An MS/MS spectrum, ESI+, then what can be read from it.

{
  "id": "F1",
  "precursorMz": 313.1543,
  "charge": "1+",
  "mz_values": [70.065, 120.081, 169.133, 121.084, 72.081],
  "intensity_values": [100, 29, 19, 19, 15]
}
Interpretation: [M+H]+ of C18H20N2O3; a weak lead is Phe-Phe, NC(Cc1ccccc1)C(=O)NC(Cc1ccccc1)C(=O)O or something close to it. Confidence 0.56. Elutes at 150 s. Collision energy 50.
Assigned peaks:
  70.065: C4H8N+
  72.081: C4H10N+
  120.081: C8H10N+ loss of C10H11NO3
Ranked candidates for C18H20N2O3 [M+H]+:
  56% Phe-Phe, NC(Cc1ccccc1)C(=O)NC(Cc1ccccc1)C(=O)O
  44% none of these

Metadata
Species: Escherichia coli
Instrument: Thermo Orbitrap Exploris 240
Dose: 4x MIC
Material: culture supernatant
Strain: clinical isolate
Time: 4 h
Study: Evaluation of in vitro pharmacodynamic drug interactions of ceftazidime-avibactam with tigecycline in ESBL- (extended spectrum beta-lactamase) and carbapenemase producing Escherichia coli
